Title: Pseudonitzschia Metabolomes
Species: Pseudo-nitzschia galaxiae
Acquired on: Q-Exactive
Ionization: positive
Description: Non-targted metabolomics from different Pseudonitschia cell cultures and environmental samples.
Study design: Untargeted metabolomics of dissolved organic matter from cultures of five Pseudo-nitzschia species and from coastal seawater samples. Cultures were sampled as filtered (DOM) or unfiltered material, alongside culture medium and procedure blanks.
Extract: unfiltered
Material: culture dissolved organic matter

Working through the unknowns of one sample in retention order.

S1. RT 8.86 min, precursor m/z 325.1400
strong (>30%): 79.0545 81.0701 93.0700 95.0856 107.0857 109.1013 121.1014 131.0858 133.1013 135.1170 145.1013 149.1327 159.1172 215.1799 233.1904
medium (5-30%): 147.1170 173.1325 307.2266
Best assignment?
Tentative composition C18H22NaO4+. Another ion of the same compound would help confirm this. (p = 0.59).
Peak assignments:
79.0545 = C6H7+
81.0701 = C6H9+
93.0700 = C7H9+
95.0856 = C7H11+
107.0857 = C8H11+
109.1013 = C8H13+
121.1014 = C9H13+
131.0858 = C10H11+
133.1013 = C10H13+
135.1170 = C10H15+
145.1013 = C11H13+
147.1170 = C11H15+
149.1327 = C11H17+
159.1172 = C12H15+
173.1325 = C13H17+

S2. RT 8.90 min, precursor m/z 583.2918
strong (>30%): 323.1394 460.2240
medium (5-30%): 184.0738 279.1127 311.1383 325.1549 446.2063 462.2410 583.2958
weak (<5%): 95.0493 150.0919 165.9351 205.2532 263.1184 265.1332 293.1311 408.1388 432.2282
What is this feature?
Likely formula C34H38N4O5 ([M+H]+, ion C34H39N4O5+). (p = 0.77).
Peak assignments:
279.1127 = C17H15N2O2+
323.1394 = C19H19N2O3+
325.1549 = C19H21N2O3+
460.2240 = C27H30N3O4+
583.2958 = C34H39N4O5+ (precursor)

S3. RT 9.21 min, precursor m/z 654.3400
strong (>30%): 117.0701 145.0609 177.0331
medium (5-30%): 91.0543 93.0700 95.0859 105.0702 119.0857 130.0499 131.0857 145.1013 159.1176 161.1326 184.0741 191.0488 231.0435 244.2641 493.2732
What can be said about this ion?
By mass alone: 161.1326 C12H17+, 145.1013 C11H13+, 145.0609 C5H9N2O3+, 131.0857 C10H11+, 130.0499 C5H8NO3+, 119.0857 C9H11+, 117.0701 C9H9+, 105.0702 C8H9+, 95.0859 C7H11+, 93.0700 C7H9+, 91.0543 C7H7+. Often a marker: 91.0543 (benzyl or tropylium); isomers are possible.
